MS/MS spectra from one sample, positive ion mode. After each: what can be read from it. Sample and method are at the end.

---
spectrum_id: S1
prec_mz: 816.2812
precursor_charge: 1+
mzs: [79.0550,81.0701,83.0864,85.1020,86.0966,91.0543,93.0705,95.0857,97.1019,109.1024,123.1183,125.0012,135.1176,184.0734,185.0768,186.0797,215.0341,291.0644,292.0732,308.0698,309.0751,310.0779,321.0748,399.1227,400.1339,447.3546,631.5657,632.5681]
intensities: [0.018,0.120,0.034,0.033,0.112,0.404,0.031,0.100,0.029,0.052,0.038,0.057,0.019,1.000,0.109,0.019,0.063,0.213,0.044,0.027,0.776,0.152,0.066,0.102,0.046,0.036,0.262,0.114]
Small ions: 95.0857 C7H11+, 91.0543 C7H7+, 86.0966 C5H12N+, 81.0701 C6H9+. Retention time: 5.3 min.

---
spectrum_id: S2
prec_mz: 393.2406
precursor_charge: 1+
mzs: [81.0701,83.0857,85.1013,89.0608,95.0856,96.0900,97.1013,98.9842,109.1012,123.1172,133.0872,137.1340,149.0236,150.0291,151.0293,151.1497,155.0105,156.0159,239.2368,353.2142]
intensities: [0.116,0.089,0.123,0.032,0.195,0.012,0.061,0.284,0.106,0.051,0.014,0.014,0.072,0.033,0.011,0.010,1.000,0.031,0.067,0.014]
Composition C19H38O6P+; not identified further. Retention time: 5.3 min.
Annotated peaks: m/z 81.0701 C6H9+; m/z 83.0857 C6H11+; m/z 85.1013 C6H13+; m/z 95.0856 C7H11+; m/z 97.1013 C7H13+; m/z 98.9842 H4O4P+; m/z 109.1012 C8H13+; m/z 123.1172 C9H15+; m/z 149.0236 C8H5O3+; m/z 155.0105 C3H8O5P+; m/z 239.2368 C16H31O+ (loss of C3H7O5P)

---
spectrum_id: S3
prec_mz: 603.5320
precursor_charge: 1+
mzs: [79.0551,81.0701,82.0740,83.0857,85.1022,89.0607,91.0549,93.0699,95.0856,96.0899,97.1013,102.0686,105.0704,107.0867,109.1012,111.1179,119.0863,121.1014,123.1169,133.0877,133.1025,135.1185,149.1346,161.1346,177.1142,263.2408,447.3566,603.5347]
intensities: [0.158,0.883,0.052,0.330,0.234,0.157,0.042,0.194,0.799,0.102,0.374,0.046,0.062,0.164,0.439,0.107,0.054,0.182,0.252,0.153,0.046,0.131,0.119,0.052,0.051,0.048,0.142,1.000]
Likely formula C39H72O5 ([M+H-H2O]+, ion C39H71O4+). Retention time: 5.4 min.
Annotated peaks: m/z 79.0551 C6H7+; m/z 81.0701 C6H9+; m/z 83.0857 C6H11+; m/z 85.1022 C6H13+; m/z 91.0549 C7H7+; m/z 93.0699 C7H9+; m/z 95.0856 C7H11+; m/z 97.1013 C7H13+; m/z 105.0704 C8H9+; m/z 109.1012 C8H13+; m/z 119.0863 C9H11+; m/z 121.1014 C9H13+; m/z 123.1169 C9H15+; m/z 603.5347 C39H71O4+ precursor

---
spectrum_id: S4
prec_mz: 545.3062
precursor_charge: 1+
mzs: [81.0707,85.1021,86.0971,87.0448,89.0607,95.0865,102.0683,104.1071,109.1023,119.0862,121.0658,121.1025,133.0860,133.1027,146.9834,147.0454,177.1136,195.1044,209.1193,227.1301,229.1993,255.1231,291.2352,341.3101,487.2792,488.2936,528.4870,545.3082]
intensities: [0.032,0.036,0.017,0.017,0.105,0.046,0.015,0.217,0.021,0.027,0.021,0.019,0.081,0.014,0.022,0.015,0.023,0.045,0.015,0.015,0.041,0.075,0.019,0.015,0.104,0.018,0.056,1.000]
Small ions: 121.0658 C8H9O+, 119.0862 C9H11+, 104.1071 C5H14NO+, 95.0865 C7H11+, 89.0607 C4H9O2+, 87.0448 C4H7O2+, 86.0971 C5H12N+, 85.1021 C6H13+, 81.0707 C6H9+. Retention time: 5.4 min.

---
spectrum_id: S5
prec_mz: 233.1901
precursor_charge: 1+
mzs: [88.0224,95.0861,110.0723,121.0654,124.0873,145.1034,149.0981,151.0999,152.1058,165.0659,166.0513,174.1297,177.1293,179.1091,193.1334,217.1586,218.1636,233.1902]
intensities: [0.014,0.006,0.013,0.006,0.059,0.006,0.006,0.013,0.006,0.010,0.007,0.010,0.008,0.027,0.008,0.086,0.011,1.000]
Ion formula probably C16H25O+. Retention time: 5.4 min.

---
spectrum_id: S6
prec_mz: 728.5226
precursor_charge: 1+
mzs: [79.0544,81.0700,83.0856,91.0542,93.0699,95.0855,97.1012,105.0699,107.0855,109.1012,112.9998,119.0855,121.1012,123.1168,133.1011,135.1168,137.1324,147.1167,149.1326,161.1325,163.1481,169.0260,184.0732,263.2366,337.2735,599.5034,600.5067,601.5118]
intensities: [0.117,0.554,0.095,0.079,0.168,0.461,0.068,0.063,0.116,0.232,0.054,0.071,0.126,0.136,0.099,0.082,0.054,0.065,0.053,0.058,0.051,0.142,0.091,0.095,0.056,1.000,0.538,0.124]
Ion formula probably C40H75NO8P+. Retention time: 5.5 min.
Annotated peaks: m/z 79.0544 C6H7+; m/z 81.0700 C6H9+; m/z 83.0856 C6H11+; m/z 91.0542 C7H7+; m/z 93.0699 C7H9+; m/z 95.0855 C7H11+; m/z 97.1012 C7H13+; m/z 105.0699 C8H9+; m/z 107.0855 C8H11+; m/z 109.1012 C8H13+; m/z 112.9998 CH6O4P+; m/z 119.0855 C9H11+; m/z 121.1012 C9H13+; m/z 123.1168 C9H15+; m/z 133.1011 C10H13+; m/z 135.1168 C10H15+; m/z 137.1324 C10H17+; m/z 147.1167 C11H15+; m/z 149.1326 C11H17+; m/z 161.1325 C12H17+; m/z 163.1481 C12H19+; m/z 169.0260 C4H10O5P+; m/z 184.0732 C5H15NO4P+; m/z 263.2366 C18H31O+; m/z 337.2735 C21H37O3+; m/z 599.5034 C39H67O4+ (loss of CH8NO4P)

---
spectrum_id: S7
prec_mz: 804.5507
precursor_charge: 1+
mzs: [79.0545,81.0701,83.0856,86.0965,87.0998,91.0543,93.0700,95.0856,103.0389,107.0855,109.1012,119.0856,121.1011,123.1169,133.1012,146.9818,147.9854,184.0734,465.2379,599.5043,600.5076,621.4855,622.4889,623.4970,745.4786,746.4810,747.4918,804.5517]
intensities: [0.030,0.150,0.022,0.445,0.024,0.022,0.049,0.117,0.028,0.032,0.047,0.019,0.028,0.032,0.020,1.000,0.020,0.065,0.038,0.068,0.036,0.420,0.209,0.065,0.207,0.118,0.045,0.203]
Tentatively the lipid PC 36:4 (C44H80NO8P, [M+Na]+). Retention time: 5.5 min.
Annotated peaks: m/z 81.0701 C6H9+; m/z 86.0965 C5H12N+; m/z 93.0700 C7H9+; m/z 95.0856 C7H11+; m/z 109.1012 C8H13+; m/z 146.9818 C2H5NaO4P+; m/z 745.4786 C41H71NaO8P+ (loss of C3H9N); m/z 747.4918 C41H73NaO8P+ (loss of C3H7N); m/z 804.5517 C44H80NNaO8P+ precursor

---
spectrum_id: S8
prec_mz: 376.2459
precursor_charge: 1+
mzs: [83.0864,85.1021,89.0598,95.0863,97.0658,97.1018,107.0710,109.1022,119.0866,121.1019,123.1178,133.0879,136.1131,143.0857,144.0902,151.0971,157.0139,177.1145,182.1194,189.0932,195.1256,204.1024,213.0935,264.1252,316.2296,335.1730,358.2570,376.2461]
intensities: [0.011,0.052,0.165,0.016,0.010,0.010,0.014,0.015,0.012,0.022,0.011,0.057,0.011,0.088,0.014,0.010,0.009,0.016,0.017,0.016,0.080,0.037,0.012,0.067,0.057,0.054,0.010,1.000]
Likely formula C20H35NO4 ([M+Na]+, ion C20H35NNaO4+). Retention time: 5.5 min.
Annotated peaks: m/z 83.0864 C6H11+; m/z 85.1021 C6H13+; m/z 95.0863 C7H11+; m/z 97.0658 C6H9O+; m/z 97.1018 C7H13+; m/z 107.0710 C4H11O3+; m/z 109.1022 C8H13+; m/z 121.1019 C9H13+; m/z 123.1178 C9H15+; m/z 136.1131 C9H14N+; m/z 143.0857 C11H11+; m/z 151.0971 C6H15O4+; m/z 195.1256 C11H17NO2+•; m/z 204.1024 C12H14NO2+ (loss of C8H21NaO2); m/z 376.2461 C20H35NNaO4+ precursor

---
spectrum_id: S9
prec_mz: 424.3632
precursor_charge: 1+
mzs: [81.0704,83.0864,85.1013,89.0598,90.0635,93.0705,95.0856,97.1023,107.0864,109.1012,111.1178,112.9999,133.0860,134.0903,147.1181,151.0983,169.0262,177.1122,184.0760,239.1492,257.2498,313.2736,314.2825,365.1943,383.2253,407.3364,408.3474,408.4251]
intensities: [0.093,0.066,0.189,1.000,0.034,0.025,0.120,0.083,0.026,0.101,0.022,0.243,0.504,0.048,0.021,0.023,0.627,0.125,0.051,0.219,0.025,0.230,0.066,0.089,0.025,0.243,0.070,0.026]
Likely Laureth-5, CCCCCCCCCCCCOCCOCCOCCOCCOCCO or a close isomer (C22H46O6, [M+NH4]+). Retention time: 5.5 min.
Annotated peaks: m/z 81.0704 C6H9+; m/z 83.0864 C6H11+; m/z 85.1013 C6H13+; m/z 95.0856 C7H11+; m/z 109.1012 C8H13+; m/z 239.1492 C10H23O6+ (loss of C12H27N); m/z 313.2736 C19H37O3+ (loss of C3H13NO3); m/z 407.3364 C22H47O6+ (loss of NH3)
Candidates for C22H46O6 [M+NH4]+, with the chance of each: Laureth-5, CCCCCCCCCCCCOCCOCCOCCOCCOCCO 75%; other 25%

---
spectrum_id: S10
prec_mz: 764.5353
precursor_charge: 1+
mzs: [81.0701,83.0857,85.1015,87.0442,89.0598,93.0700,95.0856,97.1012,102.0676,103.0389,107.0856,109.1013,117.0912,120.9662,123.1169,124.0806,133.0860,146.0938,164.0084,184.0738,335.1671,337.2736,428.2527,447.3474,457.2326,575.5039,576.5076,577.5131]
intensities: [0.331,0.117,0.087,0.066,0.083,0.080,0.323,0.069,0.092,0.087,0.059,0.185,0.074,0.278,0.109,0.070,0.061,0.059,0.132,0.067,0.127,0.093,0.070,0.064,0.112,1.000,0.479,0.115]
Small ions: 123.1169 C9H15+, 117.0912 C6H13O2+, 109.1013 C8H13+, 107.0856 C8H11+, 103.0389 C4H7O3+, 97.1012 C7H13+, 95.0856 C7H11+, 93.0700 C7H9+, 89.0598 C4H9O2+, 87.0442 C4H7O2+, 85.1015 C6H13+, 83.0857 C6H11+, 81.0701 C6H9+. Retention time: 5.5 min.

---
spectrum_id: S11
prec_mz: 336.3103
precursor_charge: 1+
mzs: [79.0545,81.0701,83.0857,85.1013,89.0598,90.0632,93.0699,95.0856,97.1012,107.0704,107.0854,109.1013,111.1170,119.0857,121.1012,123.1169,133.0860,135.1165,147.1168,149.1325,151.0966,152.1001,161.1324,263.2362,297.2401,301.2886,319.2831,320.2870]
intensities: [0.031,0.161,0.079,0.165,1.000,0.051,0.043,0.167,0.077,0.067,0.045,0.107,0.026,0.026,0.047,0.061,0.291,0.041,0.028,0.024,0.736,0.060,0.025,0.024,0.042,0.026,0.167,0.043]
[M+NH4]+ of C18H38O4; a weak lead is Triethylene Glycol Monododecyl Ether, CCCCCCCCCCCCOCCOCCOCCO or something close to it. Likely class: Organooxygen compounds. Retention time: 5.5 min.
Annotated peaks: m/z 81.0701 C6H9+; m/z 83.0857 C6H11+; m/z 85.1013 C6H13+; m/z 93.0699 C7H9+; m/z 95.0856 C7H11+; m/z 97.1012 C7H13+; m/z 107.0704 C4H11O3+; m/z 107.0854 C8H11+; m/z 109.1013 C8H13+; m/z 121.1012 C9H13+; m/z 123.1169 C9H15+; m/z 135.1165 C10H15+; m/z 151.0966 C6H15O4+ (loss of C12H27N); m/z 319.2831 C18H39O4+ (loss of NH3)
Candidates for C18H38O4 [M+NH4]+, with the chance of each: Triethylene Glycol Monododecyl Ether, CCCCCCCCCCCCOCCOCCOCCO 69%; 2-[2-[2-(10-methylundecoxy)ethoxy]ethoxy]ethanol, CC(C)CCCCCCCCCOCCOCCOCCO 6%; 2-[2-[2-(3-methylundecoxy)ethoxy]ethoxy]ethanol, CCCCCCCCC(C)CCOCCOCCOCCO 5%; 2-[2-[2-(9-methylundecoxy)ethoxy]ethoxy]ethanol, CCC(C)CCCCCCCCOCCOCCOCCO 4%; 2-[2-[2-(5-methylundecoxy)ethoxy]ethoxy]ethanol, CCCCCCC(C)CCCCOCCOCCOCCO 3%; other 13%

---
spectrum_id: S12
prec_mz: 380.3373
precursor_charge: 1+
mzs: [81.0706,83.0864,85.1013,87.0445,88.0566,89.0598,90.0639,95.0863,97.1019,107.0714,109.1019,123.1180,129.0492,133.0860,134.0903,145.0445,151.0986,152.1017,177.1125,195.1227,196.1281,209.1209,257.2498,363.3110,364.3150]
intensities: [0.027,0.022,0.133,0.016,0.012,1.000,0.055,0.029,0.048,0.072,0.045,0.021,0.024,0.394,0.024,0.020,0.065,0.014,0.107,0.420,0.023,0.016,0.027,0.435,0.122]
Likely 3,6,9,12-Tetraoxatetracosan-1-ol, CCCCCCCCCCCCOCCOCCOCCOCCO or a close isomer (C20H42O5, [M+NH4]+). Likely class: Organooxygen compounds. Retention time: 5.5 min.
Annotated peaks: m/z 85.1013 C6H13+; m/z 97.1019 C7H13+; m/z 109.1019 C8H13+; m/z 195.1227 C8H19O5+ (loss of C12H27N); m/z 363.3110 C20H43O5+ (loss of NH3)
Candidates for C20H42O5 [M+NH4]+, with the chance of each: 3,6,9,12-Tetraoxatetracosan-1-ol, CCCCCCCCCCCCOCCOCCOCCOCCO 82%; 2-[2-[2-[2-(3-methylundecoxy)ethoxy]ethoxy]ethoxy]ethanol, CCCCCCCCC(C)CCOCCOCCOCCOCCO 6%; other 12%

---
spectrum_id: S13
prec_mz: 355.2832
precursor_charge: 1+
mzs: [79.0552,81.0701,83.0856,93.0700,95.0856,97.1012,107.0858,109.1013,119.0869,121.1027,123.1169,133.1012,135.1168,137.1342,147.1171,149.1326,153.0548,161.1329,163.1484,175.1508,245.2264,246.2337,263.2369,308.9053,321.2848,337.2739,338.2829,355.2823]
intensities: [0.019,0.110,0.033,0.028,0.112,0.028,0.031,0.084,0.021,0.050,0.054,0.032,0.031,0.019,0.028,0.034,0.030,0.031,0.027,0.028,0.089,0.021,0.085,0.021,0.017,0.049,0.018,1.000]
Likely formula C21H38O4 ([M+H]+, ion C21H39O4+). Retention time: 5.5 min.
Annotated peaks: m/z 79.0552 C6H7+; m/z 81.0701 C6H9+; m/z 83.0856 C6H11+; m/z 93.0700 C7H9+; m/z 95.0856 C7H11+; m/z 97.1012 C7H13+; m/z 107.0858 C8H11+; m/z 109.1013 C8H13+; m/z 123.1169 C9H15+; m/z 133.1012 C10H13+; m/z 135.1168 C10H15+; m/z 147.1171 C11H15+; m/z 149.1326 C11H17+; m/z 153.0548 C8H9O3+; m/z 161.1329 C12H17+ (loss of C9H22O4); m/z 163.1484 C12H19+ (loss of C9H20O4); m/z 245.2264 C18H29+ (loss of C3H10O4); m/z 246.2337 C18H30+•; m/z 263.2369 C18H31O+ (loss of C3H8O3); m/z 337.2739 C21H37O3+ (loss of H2O); m/z 355.2823 C21H39O4+ precursor

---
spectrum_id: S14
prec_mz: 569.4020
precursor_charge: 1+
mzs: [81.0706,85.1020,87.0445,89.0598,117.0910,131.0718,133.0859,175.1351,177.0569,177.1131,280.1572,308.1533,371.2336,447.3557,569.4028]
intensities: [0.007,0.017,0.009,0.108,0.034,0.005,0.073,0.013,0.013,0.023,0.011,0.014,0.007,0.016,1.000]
[M+Na]+ of C30H58O8; a weak lead is bis(2,3-dihydroxypropyl) tetracosanedioate, O=C(CCCCCCCCCCCCCCCCCCCCCCC(=O)OCC(O)CO)OCC(O)CO or something close to it. Another ion of the same compound would help confirm this. Retention time: 5.6 min.
Annotated peaks: m/z 81.0706 C6H9+; m/z 85.1020 C6H13+; m/z 87.0445 C4H7O2+; m/z 117.0910 C6H13O2+; m/z 569.4028 C30H58NaO8+ precursor

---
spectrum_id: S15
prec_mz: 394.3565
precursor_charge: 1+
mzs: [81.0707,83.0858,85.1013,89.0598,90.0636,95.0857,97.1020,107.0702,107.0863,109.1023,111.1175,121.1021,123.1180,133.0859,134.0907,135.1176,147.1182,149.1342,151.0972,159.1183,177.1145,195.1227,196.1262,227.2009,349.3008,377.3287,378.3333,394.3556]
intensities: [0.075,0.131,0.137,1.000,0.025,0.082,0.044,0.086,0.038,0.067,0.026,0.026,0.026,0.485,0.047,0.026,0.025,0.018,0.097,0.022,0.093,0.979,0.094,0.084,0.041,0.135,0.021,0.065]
Neutral losses: NH3 to 377.3287. Small ions: 107.0702 C4H11O3+, 95.0857 C7H11+, 89.0598 C4H9O2+, 85.1013 C6H13+, 83.0858 C6H11+, 81.0707 C6H9+. Retention time: 5.6 min.

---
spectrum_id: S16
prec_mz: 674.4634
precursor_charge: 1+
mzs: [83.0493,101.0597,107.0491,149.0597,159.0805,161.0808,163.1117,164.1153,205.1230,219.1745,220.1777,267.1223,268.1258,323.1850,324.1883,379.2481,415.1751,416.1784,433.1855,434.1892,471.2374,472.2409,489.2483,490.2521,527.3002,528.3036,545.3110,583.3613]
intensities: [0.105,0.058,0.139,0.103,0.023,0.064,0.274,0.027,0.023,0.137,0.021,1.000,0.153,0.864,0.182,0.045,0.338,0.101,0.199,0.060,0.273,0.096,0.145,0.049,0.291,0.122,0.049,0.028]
[M+NH4]+ of C39H60O8, probably CC(C)(C)c1cc(CCC(=O)OCC(CO)(CO)COC(=O)CCc2cc(C(C)(C)C)c(O)c(C(C)(C)C)c2)cc(C(C)(C)C)c1O. Retention time: 5.6 min.
Annotated peaks: m/z 83.0493 C5H7O+; m/z 101.0597 C5H9O2+; m/z 107.0491 C7H7O+ hydroxybenzyl; m/z 149.0597 C9H9O2+; m/z 161.0808 C7H13O4+; m/z 163.1117 C11H15O+; m/z 219.1745 C15H23O+ (piece *Cc1cc(C(C)(C)C)c(O)c(C(C)(C)C)c1); m/z 267.1223 C14H19O5+; m/z 323.1850 C18H27O5+; m/z 379.2481 C22H35O5+; m/z 433.1855 C23H29O8+; m/z 489.2483 C27H37O8+ (loss of C12H27N); m/z 545.3110 C31H45O8+ (loss of C8H19N)
Candidates for C39H60O8 [M+NH4]+, with the chance of each: CC(C)(C)c1cc(CCC(=O)OCC(CO)(CO)COC(=O)CCc2cc(C(C)(C)C)c(O)c(C(C)(C)C)c2)cc(C(C)(C)C)c1O 76%; other 24%

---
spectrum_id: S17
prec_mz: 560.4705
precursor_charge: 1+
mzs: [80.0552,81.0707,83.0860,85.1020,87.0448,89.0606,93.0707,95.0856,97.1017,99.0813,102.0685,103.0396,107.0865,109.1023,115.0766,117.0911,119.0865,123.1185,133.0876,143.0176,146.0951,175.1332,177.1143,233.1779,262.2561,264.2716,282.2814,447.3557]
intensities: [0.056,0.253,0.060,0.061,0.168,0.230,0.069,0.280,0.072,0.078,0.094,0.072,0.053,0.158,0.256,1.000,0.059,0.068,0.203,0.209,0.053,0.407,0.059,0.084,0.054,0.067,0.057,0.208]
Ion formula probably C32H66NO4S+. A better scan would help confirm this. Retention time: 5.6 min.
Annotated peaks: m/z 81.0707 C6H9+; m/z 83.0860 C6H11+; m/z 85.1020 C6H13+; m/z 87.0448 C4H7O2+; m/z 93.0707 C7H9+; m/z 95.0856 C7H11+; m/z 97.1017 C7H13+; m/z 99.0813 C6H11O+; m/z 103.0396 C4H7O3+; m/z 107.0865 C8H11+; m/z 117.0911 C6H13O2+; m/z 119.0865 C9H11+; m/z 175.1332 C9H19O3+
Candidates for C32H62O4S [M+NH4]+, with the chance of each: tridecyl 3-(3-oxo-3-tridecoxypropyl)sulfanylpropanoate, CCCCCCCCCCCCCOC(=O)CCSCCC(=O)OCCCCCCCCCCCCC 29%; other 71%

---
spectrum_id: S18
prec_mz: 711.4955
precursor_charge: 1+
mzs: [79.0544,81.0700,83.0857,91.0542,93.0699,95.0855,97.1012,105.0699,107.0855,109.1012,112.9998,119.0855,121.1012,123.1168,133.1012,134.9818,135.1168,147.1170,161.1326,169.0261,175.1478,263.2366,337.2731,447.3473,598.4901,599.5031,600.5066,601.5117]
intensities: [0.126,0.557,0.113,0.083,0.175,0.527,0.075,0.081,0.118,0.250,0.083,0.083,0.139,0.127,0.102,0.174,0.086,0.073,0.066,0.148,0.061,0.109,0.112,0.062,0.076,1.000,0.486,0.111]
[M+H]+ of C40H71O8P; a weak lead is CCCCCC=CCC=CCCCCCCCC(=O)OCC(COP(=O)(O)OC)OC(=O)CCCCCCCC=CCC=CCCCCC or something close to it. Likely class: Glycerophospholipids. Retention time: 5.6 min.
Annotated peaks: m/z 79.0544 C6H7+; m/z 81.0700 C6H9+; m/z 83.0857 C6H11+; m/z 91.0542 C7H7+; m/z 93.0699 C7H9+; m/z 95.0855 C7H11+; m/z 97.1012 C7H13+; m/z 105.0699 C8H9+; m/z 107.0855 C8H11+; m/z 109.1012 C8H13+; m/z 112.9998 CH6O4P+; m/z 119.0855 C9H11+; m/z 121.1012 C9H13+; m/z 123.1168 C9H15+; m/z 133.1012 C10H13+; m/z 135.1168 C10H15+; m/z 147.1170 C11H15+; m/z 161.1326 C12H17+; m/z 169.0261 C4H10O5P+; m/z 175.1478 C13H19+; m/z 263.2366 C18H31O+; m/z 337.2731 C21H37O3+; m/z 447.3473 C28H47O4+; m/z 599.5031 C39H67O4+ (loss of CH5O4P)
Candidates for C40H71O8P [M+H]+, with the chance of each: CCCCCC=CCC=CCCCCCCCC(=O)OCC(COP(=O)(O)OC)OC(=O)CCCCCCCC=CCC=CCCCCC 56%; other 44%

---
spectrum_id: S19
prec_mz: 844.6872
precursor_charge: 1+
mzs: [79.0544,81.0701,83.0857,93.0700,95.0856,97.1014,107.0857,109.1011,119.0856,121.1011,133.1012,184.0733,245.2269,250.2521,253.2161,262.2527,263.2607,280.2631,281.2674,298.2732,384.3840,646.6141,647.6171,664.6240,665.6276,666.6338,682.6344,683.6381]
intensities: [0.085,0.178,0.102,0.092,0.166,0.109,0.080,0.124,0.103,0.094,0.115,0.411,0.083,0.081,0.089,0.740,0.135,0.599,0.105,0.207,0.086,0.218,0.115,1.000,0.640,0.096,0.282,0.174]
Neutral losses: C6H10O5 to 682.6344, C6H12O6 to 664.6240. Small ions: 133.1012 C10H13+, 121.1011 C9H13+, 119.0856 C9H11+, 109.1011 C8H13+, 107.0857 C8H11+, 97.1014 C7H13+, 95.0856 C7H11+, 93.0700 C7H9+, 83.0857 C6H11+, 81.0701 C6H9+, 79.0544 C6H7+. Retention time: 5.6 min.

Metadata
Sample origin: Zea mays
Acquired on: Q-Exactive
Preparation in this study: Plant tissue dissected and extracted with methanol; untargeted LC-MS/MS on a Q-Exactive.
Run details: material: corn plant tissue; treatment: untreated control; extract: methanol
Study: Corn-Bacillus Interaction V
